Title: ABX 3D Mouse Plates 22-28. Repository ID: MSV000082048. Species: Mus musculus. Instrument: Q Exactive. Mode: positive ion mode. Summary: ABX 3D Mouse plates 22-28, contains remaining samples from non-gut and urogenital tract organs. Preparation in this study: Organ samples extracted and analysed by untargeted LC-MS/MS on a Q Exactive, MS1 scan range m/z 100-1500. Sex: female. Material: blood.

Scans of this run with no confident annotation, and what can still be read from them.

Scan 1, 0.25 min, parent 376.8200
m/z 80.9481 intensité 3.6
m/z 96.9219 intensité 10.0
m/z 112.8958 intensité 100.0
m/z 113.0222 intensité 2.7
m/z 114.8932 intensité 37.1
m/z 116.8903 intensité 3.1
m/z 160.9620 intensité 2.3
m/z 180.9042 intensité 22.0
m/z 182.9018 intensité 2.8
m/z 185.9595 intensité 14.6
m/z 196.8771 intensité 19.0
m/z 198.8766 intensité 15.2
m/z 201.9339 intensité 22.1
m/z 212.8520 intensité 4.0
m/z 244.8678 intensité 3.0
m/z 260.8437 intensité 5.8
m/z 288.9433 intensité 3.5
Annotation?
Likely inorganic or metal-containing ion. Confidence 0.65.

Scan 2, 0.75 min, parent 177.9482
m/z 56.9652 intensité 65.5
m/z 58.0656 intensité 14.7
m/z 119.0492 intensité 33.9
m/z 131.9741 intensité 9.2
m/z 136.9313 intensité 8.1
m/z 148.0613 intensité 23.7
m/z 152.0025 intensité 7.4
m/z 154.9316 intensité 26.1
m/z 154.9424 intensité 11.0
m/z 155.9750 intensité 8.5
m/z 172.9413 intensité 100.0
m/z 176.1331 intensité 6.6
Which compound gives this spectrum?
Likely inorganic or metal-containing ion. Confidence 0.80.

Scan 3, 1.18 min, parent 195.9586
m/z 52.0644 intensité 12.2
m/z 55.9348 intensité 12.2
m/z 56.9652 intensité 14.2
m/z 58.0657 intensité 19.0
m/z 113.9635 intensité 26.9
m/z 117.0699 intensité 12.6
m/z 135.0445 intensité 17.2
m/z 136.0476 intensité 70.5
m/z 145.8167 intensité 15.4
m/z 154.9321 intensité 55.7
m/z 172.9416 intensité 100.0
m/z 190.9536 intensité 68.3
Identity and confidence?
Likely inorganic or metal-containing ion. Confidence 0.80.

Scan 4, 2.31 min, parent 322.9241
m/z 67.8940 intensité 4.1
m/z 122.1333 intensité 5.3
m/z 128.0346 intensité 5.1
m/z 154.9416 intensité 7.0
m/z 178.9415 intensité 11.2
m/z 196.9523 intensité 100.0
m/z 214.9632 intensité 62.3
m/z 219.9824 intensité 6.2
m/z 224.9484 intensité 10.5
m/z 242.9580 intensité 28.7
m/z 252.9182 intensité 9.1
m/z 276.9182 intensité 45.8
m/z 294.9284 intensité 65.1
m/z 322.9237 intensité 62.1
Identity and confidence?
Likely inorganic or metal-containing ion. Confidence 0.80.

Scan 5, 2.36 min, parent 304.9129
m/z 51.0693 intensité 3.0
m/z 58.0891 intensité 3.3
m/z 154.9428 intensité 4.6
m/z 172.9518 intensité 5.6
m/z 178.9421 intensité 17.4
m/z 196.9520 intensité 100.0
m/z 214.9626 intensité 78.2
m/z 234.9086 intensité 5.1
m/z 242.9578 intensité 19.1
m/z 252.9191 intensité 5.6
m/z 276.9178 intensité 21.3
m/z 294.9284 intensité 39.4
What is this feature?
Likely inorganic or metal-containing ion. Confidence 0.80.

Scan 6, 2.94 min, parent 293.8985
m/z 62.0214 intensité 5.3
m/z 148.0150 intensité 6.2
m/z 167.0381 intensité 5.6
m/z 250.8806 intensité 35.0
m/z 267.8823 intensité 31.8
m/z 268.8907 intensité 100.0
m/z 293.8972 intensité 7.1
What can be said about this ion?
Likely inorganic or metal-containing ion. Confidence 0.80.

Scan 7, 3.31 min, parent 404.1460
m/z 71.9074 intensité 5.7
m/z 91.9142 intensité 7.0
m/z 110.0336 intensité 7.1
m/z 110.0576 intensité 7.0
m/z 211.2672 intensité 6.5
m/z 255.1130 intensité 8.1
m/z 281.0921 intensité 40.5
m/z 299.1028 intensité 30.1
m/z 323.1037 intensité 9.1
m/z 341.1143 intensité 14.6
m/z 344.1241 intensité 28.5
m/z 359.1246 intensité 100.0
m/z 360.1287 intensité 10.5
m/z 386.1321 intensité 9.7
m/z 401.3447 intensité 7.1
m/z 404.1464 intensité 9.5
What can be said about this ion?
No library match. Candidate ion formulas, none certain: C14H27N3NaO7S+ (72% of fragment height); C19H22N3O7+ (63% of fragment height). Top candidate: [M+Na]+ of C14H27N3O7S. Under C14H27N3NaO7S+: fragments: 359.1246 C13H24N2NaO6S+, 344.1241 C12H23N3NaO5S+, 341.1143 C13H22N2NaO5S+, 299.1028 C11H20N2NaO4S+, 281.0921 C11H18N2NaO3S+, 255.1130 C10H20N2NaO2S+, 110.0576 C4H9NNaO+. Losses from the precursor: CH3NO to 359.1246, C2H4O2 to 344.1241.

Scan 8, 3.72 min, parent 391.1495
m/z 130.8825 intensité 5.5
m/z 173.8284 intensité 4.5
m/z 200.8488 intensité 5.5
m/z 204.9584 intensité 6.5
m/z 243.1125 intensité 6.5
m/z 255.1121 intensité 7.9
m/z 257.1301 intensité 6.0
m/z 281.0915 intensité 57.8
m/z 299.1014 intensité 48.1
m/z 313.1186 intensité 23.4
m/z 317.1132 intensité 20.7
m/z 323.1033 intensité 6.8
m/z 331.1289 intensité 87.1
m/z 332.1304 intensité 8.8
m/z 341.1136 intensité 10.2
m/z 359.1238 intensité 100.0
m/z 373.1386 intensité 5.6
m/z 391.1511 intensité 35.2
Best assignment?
Ion C19H23N2O7+, likely [M+H]+ of C19H22N2O7; structure open. Confidence 0.83.
Peak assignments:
  243.1125 C14H15N2O2+ loss of C5H8O5
  255.1121 C15H15N2O2+ loss of C4H8O5
  281.0915 C16H13N2O3+ loss of C3H10O4
  313.1186 C17H17N2O4+ loss of C2H6O3
  317.1132 C16H17N2O5+ loss of C3H6O2
  323.1033 C18H15N2O4+ loss of CH8O3
  331.1289 C17H19N2O5+ loss of C2H4O2
  341.1136 C18H17N2O5+ loss of CH6O2
  359.1238 C18H19N2O6+ loss of CH4O
  373.1386 C19H21N2O6+ loss of H2O
  391.1511 C19H23N2O7+ precursor

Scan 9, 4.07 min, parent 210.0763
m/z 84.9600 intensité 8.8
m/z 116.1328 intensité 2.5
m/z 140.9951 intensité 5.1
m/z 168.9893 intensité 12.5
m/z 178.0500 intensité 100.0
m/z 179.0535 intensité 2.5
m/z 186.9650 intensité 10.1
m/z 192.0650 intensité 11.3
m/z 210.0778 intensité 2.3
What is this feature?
Ion formula probably C10H12NO4+. Class: Benzene and substituted derivatives. Confidence 0.59.
Peak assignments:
  178.0500 C9H8NO3+ loss of CH4O
  192.0650 C10H10NO3+ loss of H2O
  210.0778 C10H12NO4+ precursor

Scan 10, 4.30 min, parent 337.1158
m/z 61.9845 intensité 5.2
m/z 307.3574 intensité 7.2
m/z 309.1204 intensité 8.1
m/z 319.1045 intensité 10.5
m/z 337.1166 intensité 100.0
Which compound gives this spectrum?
Ion C17H18N2NaO4+, likely [M+Na]+ of C17H18N2O4; structure open. This ion alone may not settle the call. Confidence 0.87.
Peak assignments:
  309.1204 C16H18N2NaO3+ loss of CO
  319.1045 C17H16N2NaO3+ loss of H2O
  337.1166 C17H18N2NaO4+ precursor

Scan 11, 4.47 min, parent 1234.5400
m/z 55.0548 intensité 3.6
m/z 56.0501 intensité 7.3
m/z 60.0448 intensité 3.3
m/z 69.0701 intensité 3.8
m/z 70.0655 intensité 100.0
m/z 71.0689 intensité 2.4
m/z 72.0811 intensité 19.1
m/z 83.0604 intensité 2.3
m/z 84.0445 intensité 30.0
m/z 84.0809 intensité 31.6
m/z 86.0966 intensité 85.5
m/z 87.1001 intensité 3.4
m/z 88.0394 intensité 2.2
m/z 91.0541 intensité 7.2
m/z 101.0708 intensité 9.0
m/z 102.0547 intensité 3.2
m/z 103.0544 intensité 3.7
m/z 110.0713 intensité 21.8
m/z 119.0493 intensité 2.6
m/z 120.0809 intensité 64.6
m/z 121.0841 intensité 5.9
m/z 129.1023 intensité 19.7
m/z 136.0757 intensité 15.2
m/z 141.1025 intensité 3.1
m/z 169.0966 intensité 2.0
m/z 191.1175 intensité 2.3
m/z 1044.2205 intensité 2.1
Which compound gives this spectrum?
Ion formula probably C66H82Cl2N7O12+. Confidence 0.52.
Peak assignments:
  56.0501 C3H6N+
  70.0655 C4H8N+
  72.0811 C4H10N+
  84.0445 C4H6NO+
  84.0809 C5H10N+
  86.0966 C5H12N+
  91.0541 C7H7+
  101.0708 C4H9N2O+
  110.0713 C5H8N3+
  120.0809 C8H10N+
  129.1023 C6H13N2O+
  136.0757 C8H10NO+

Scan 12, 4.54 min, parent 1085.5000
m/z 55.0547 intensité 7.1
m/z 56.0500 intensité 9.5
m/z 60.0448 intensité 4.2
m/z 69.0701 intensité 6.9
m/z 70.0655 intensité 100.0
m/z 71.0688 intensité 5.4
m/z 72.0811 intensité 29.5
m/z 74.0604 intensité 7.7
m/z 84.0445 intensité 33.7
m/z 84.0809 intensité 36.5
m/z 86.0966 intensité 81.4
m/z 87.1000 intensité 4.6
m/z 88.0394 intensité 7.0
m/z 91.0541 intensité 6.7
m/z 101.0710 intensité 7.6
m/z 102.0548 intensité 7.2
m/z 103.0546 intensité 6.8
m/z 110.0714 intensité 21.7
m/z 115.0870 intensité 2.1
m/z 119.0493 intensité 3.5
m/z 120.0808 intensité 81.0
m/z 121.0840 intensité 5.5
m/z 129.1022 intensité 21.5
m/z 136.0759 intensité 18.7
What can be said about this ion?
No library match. No confident formula. Low-mass fragments fit 136.0759 C8H10NO+, 129.1022 C6H13N2O+, 120.0808 C8H10N+, 110.0714 C5H8N3+, 103.0546 C8H7+, 102.0548 C4H8NO2+, 101.0710 C4H9N2O+, 91.0541 C7H7+, 88.0394 C3H6NO2+, 86.0966 C5H12N+, 84.0809 C5H10N+, 84.0445 C4H6NO+, 74.0604 C3H8NO+, 72.0811 C4H10N+, 70.0655 C4H8N+, 69.0701 C5H9+, 56.0500 C3H6N+, 55.0547 C4H7+. Commonly read as 136.0759 (tyrosine immonium), 120.0808 (phenylalanine immonium), 110.0714 (histidine immonium), though other structures fit.

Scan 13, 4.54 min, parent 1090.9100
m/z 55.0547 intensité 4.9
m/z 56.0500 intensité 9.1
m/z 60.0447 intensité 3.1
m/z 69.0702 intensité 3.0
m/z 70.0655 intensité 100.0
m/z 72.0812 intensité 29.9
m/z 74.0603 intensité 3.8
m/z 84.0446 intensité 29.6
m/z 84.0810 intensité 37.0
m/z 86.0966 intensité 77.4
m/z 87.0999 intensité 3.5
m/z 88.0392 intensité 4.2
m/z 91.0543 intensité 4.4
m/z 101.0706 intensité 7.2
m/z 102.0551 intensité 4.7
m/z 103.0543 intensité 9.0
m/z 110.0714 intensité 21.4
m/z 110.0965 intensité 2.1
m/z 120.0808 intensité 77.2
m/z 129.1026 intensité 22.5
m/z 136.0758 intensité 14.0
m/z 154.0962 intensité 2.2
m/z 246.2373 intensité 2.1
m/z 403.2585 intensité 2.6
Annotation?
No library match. No confident formula. Low-mass fragments fit 136.0758 C8H10NO+, 129.1026 C6H13N2O+, 120.0808 C8H10N+, 110.0714 C5H8N3+, 103.0543 C8H7+, 101.0706 C4H9N2O+, 86.0966 C5H12N+, 84.0810 C5H10N+, 84.0446 C4H6NO+, 72.0812 C4H10N+, 70.0655 C4H8N+, 56.0500 C3H6N+. Commonly read as 120.0808 (phenylalanine immonium), 110.0714 (histidine immonium), 86.0966 (leucine or isoleucine immonium), though other structures fit.

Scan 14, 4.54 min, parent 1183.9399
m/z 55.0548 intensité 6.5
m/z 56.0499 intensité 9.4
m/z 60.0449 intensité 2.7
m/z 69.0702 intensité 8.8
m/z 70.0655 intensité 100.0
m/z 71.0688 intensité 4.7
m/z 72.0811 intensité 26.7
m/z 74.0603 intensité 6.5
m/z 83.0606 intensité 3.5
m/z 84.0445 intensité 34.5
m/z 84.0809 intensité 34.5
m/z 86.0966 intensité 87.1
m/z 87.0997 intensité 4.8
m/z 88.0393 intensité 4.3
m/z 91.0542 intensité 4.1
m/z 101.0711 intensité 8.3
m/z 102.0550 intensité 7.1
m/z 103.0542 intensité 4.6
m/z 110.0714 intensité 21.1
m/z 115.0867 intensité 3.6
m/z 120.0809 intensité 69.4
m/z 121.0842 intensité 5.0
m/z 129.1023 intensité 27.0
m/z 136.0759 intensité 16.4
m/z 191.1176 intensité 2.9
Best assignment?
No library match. No confident formula. Low-mass fragments fit 136.0759 C8H10NO+, 129.1023 C6H13N2O+, 120.0809 C8H10N+, 110.0714 C5H8N3+, 102.0550 C4H8NO2+, 101.0711 C4H9N2O+, 86.0966 C5H12N+, 84.0809 C5H10N+, 84.0445 C4H6NO+, 74.0603 C3H8NO+, 72.0811 C4H10N+, 70.0655 C4H8N+, 69.0702 C5H9+, 56.0499 C3H6N+, 55.0548 C4H7+. Commonly read as 136.0759 (tyrosine immonium), 120.0809 (phenylalanine immonium), 110.0714 (histidine immonium), though other structures fit.

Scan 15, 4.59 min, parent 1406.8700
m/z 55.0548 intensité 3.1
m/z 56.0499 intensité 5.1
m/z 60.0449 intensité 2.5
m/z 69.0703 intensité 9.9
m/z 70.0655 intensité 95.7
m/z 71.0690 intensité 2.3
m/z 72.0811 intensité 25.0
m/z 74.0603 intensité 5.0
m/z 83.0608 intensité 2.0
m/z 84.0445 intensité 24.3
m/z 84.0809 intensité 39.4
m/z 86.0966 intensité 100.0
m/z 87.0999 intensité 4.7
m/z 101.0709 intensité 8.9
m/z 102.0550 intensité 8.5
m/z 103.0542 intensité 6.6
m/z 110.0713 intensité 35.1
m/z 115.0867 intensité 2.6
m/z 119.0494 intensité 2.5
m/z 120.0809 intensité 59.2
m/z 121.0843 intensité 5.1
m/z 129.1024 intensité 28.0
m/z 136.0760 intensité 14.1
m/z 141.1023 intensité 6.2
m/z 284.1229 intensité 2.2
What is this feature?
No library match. No confident formula. Low-mass fragments fit 141.1023 C7H13N2O+, 136.0760 C8H10NO+, 129.1024 C6H13N2O+, 120.0809 C8H10N+, 110.0713 C5H8N3+, 103.0542 C8H7+, 102.0550 C4H8NO2+, 101.0709 C4H9N2O+, 86.0966 C5H12N+, 84.0809 C5H10N+, 84.0445 C4H6NO+, 72.0811 C4H10N+, 70.0655 C4H8N+, 69.0703 C5H9+, 56.0499 C3H6N+. Commonly read as 120.0809 (phenylalanine immonium), 110.0713 (histidine immonium), 86.0966 (leucine or isoleucine immonium), though other structures fit.
